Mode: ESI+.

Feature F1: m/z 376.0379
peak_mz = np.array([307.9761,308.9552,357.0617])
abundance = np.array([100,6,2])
label = ["C10H9Cl3N3O2+ (C5H8 lost)","",""]
Call: Likely Prochloraz, CCCN(CCOc1c(Cl)cc(Cl)cc1Cl)C(=O)n1ccnc1 or a close isomer (C15H16Cl3N3O2, [M+H]+). This scan alone may not settle the call. Eluted at 20.9 min. Energy setting: 35.
Possible structures for C15H16Cl3N3O2 [M+H]+ (probability): Prochloraz, CCCN(CCOc1c(Cl)cc(Cl)cc1Cl)C(=O)n1ccnc1: 0.16; none of these: 0.84

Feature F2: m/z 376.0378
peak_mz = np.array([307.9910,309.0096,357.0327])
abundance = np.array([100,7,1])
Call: Likely Prochloraz, CCCN(CCOc1c(Cl)cc(Cl)cc1Cl)C(=O)n1ccnc1 or a close isomer (C15H16Cl3N3O2, [M+H]+). This scan alone may not settle the call. Eluted at 21.0 min. Energy setting: 35.
Possible structures for C15H16Cl3N3O2 [M+H]+ (probability): Prochloraz, CCCN(CCOc1c(Cl)cc(Cl)cc1Cl)C(=O)n1ccnc1: 0.16; none of these: 0.84

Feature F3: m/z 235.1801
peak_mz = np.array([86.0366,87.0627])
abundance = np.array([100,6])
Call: Ion formula probably C14H23N2O+. Much of the strong signal is not assigned to this ion. Eluted at 21.1 min. Energy setting: 35.

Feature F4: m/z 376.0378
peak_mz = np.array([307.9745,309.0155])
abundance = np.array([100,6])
label = ["C10H9Cl3N3O2+ (C5H8 lost)",""]
Call: Likely Prochloraz, CCCN(CCOc1c(Cl)cc(Cl)cc1Cl)C(=O)n1ccnc1 or a close isomer (C15H16Cl3N3O2, [M+H]+). This scan alone may not settle the call. Eluted at 21.1 min. Energy setting: 35.
Possible structures for C15H16Cl3N3O2 [M+H]+ (probability): Prochloraz, CCCN(CCOc1c(Cl)cc(Cl)cc1Cl)C(=O)n1ccnc1: 0.16; none of these: 0.84

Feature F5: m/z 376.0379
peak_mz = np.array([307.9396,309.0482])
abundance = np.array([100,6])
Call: Ion formula probably C15H17Cl3N3O2+. This scan alone may not settle the call. Much of the strong signal is not assigned to this ion. Eluted at 21.1 min. Energy setting: 35.

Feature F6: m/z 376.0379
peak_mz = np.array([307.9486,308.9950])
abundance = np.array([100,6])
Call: Ion formula probably C15H17Cl3N3O2+. This scan alone may not settle the call. Much of the strong signal is not assigned to this ion. Eluted at 21.1 min. Energy setting: 35.

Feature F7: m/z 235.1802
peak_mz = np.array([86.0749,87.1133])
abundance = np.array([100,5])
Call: Ion formula probably C14H23N2O+. Much of the strong signal is not assigned to this ion. Eluted at 21.1 min. Energy setting: 35.

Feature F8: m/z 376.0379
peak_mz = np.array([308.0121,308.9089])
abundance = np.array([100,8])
label = ["C11H13Cl3N3O+ (C4H4O lost)",""]
Call: Likely Prochloraz, CCCN(CCOc1c(Cl)cc(Cl)cc1Cl)C(=O)n1ccnc1 or a close isomer (C15H16Cl3N3O2, [M+H]+). This scan alone may not settle the call. Eluted at 21.1 min. Energy setting: 35.
Possible structures for C15H16Cl3N3O2 [M+H]+ (probability): Prochloraz, CCCN(CCOc1c(Cl)cc(Cl)cc1Cl)C(=O)n1ccnc1: 0.16; none of these: 0.84

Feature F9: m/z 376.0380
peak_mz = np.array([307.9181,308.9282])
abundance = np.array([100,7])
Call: Ion formula probably C15H17Cl3N3O2+. This scan alone may not settle the call. Much of the strong signal is not assigned to this ion. Eluted at 21.2 min. Energy setting: 35.

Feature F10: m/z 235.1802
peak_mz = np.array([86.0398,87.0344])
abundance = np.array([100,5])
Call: Ion formula probably C14H23N2O+. Much of the strong signal is not assigned to this ion. Eluted at 21.2 min. Energy setting: 35.

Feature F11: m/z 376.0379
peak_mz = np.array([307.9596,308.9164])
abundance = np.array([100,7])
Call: Ion formula probably C15H17Cl3N3O2+. This scan alone may not settle the call. Much of the strong signal is not assigned to this ion. Eluted at 21.2 min. Energy setting: 35.

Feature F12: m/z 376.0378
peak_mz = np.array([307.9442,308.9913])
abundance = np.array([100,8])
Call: Ion formula probably C15H17Cl3N3O2+. This scan alone may not settle the call. Much of the strong signal is not assigned to this ion. Eluted at 21.2 min. Energy setting: 35.

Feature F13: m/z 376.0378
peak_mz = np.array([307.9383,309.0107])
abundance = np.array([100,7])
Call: Ion formula probably C15H17Cl3N3O2+. This scan alone may not settle the call. Much of the strong signal is not assigned to this ion. Eluted at 21.3 min. Energy setting: 35.

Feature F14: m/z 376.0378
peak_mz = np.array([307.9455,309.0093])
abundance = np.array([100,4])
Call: Ion formula probably C15H17Cl3N3O2+. This scan alone may not settle the call. Much of the strong signal is not assigned to this ion. Eluted at 21.3 min. Energy setting: 35.

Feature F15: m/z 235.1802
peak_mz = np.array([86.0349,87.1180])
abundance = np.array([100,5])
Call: Ion formula probably C14H23N2O+. Much of the strong signal is not assigned to this ion. Eluted at 21.3 min. Energy setting: 35.

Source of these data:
Organism listed for the study: Cucurbita maxima
MS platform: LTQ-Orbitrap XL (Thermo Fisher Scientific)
This injection: isolate: KDRI2022_SE67_CM0001; tissue: fruit; organism: Cucurbita maxima; treatment: raw
Dataset: LC-MS analysis of boiled squash
Accession: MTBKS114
